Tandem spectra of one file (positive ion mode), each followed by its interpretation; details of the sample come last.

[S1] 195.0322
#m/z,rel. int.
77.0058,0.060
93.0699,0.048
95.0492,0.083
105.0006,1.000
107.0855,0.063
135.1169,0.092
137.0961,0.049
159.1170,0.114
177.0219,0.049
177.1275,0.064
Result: Ion C6H11O5S+, likely [M+H]+ of C6H10O5S; structure open. Confidence 0.77. tR 9.7 min.
Annotated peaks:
  m/z 177.0219 C6H9O4S+ (H2O lost)
  m/z 105.0006 C3H5O2S+ (C3H6O3 lost)
  m/z 95.0492 C6H7O+ (H4O4S lost)
  m/z 77.0058 C2H5OS+

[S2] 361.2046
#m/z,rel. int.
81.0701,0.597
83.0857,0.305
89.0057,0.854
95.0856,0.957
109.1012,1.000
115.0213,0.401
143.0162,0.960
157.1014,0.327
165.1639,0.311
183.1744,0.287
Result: Ranked ion formulas (unconfirmed): C18H33O5S+ 0.66. If right, neutral C18H32O5S, [M+H]+. If C18H33O5S+: assigned ions: 183.1744 C12H23O+, 165.1639 C12H21+, 157.1014 C12H13+, 143.0162 C6H7O2S+, 115.0213 C5H7OS+, 109.1012 C8H13+, 95.0856 C7H11+, 89.0057 C3H5OS+, 83.0857 C6H11+, 81.0701 C6H9+. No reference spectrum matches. tR 10.1 min.

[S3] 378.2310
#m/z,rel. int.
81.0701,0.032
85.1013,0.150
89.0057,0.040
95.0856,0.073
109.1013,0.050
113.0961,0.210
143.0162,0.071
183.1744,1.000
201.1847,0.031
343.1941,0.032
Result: Best ion formula, uncertain: C18H36NO5S+. Confidence 0.72. tR 10.2 min.
Annotated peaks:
  m/z 183.1744 C12H23O+
  m/z 143.0162 C6H7O2S+
  m/z 113.0961 C7H13O+
  m/z 109.1013 C8H13+
  m/z 95.0856 C7H11+
  m/z 85.1013 C6H13+

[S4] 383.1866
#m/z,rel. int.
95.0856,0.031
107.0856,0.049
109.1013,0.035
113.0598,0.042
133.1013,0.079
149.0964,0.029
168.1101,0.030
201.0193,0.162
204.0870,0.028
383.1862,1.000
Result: Best ion formula, uncertain: C18H32NaO5S+. This ion alone may not settle the call. Confidence 0.64. tR 10.2 min.
Annotated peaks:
  m/z 383.1862 C18H32NaO5S+ (precursor)
  m/z 149.0964 C10H13O+
  m/z 133.1013 C10H13+
  m/z 113.0598 C6H9O2+
  m/z 109.1013 C8H13+
  m/z 107.0856 C8H11+
  m/z 95.0856 C7H11+

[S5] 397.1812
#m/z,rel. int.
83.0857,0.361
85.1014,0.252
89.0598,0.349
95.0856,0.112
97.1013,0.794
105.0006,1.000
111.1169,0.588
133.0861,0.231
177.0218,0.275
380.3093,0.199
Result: Low-mass fragments fit 133.0861 C6H13O3+, 111.1169 C8H15+, 97.1013 C7H13+, 95.0856 C7H11+, 89.0598 C4H9O2+, 85.1014 C6H13+, 83.0857 C6H11+. Formula: undetermined. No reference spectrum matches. tR 10.2 min.

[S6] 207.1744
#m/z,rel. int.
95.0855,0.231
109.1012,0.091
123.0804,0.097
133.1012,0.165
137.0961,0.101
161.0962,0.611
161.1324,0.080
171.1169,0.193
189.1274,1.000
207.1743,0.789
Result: Best ion formula, uncertain: C14H23O+. Some main peaks are unassigned, so the spectrum may be mixed. tR 10.3 min.

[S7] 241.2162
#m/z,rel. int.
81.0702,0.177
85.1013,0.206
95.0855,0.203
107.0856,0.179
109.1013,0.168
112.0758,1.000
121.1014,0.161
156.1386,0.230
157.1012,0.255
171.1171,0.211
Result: Best ion formula, uncertain: C15H29O2+. tR 10.5 min.

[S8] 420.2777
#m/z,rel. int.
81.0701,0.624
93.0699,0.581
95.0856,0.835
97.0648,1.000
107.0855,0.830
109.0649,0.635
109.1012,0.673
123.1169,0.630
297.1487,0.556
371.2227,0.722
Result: Ion C21H42NO5S+, likely [M+H]+ of C21H41NO5S; structure open. Class: Fatty Acyls. This scan alone may not settle the call. Confidence 0.91. tR 10.6 min.
Annotated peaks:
  m/z 123.1169 C9H15+
  m/z 109.1012 C8H13+
  m/z 109.0649 C7H9O+
  m/z 107.0855 C8H11+
  m/z 97.0648 C6H9O+
  m/z 95.0856 C7H11+
  m/z 93.0699 C7H9+
  m/z 81.0701 C6H9+
Chance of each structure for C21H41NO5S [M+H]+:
  CCCCCCCCC=CCCCCCCCC(=O)NCC(O)CS(=O)(=O)O (in silico) 0.12
  something else 0.88

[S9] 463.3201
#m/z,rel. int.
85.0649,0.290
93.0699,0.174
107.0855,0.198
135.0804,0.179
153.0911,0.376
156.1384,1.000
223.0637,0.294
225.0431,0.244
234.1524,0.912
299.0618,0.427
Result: Low-mass fragments fit 156.1384 C9H18NO+, 153.0911 C9H13O2+, 135.0804 C9H11O+, 107.0855 C8H11+, 93.0699 C7H9+, 85.0649 C5H9O+. Formula: undetermined. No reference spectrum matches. tR 11.0 min.

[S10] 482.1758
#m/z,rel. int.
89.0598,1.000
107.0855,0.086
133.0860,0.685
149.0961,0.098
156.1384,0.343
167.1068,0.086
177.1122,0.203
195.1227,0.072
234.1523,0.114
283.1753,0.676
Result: Low-mass fragments fit 167.1068 C10H15O2+, 156.1384 C9H18NO+, 149.0961 C10H13O+, 133.0860 C6H13O3+, 107.0855 C8H11+, 89.0598 C4H9O2+. Formula: undetermined. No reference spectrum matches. tR 11.2 min.

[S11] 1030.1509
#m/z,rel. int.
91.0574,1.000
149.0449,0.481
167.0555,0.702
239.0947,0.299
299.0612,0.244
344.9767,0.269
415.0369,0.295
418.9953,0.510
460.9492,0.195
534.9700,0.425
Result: Reads as siloxane background ion. Confidence 0.95. tR 12.8 min.

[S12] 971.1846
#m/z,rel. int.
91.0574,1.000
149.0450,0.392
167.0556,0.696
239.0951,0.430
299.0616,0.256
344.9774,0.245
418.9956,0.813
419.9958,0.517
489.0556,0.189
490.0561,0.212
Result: Low-mass fragments fit 149.0450 C5H9O5+. Formula: undetermined. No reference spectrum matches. tR 12.9 min.

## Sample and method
Source given for the study: environmental samples
Mass spectrometer: Q Exactive
Study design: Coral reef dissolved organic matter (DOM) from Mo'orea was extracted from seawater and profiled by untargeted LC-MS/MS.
Material: seawater DOM (PPL extract)
Setting: coral reef, Mo'orea
Method: Q Exactive LC-MS/MS, PPL extract
Title: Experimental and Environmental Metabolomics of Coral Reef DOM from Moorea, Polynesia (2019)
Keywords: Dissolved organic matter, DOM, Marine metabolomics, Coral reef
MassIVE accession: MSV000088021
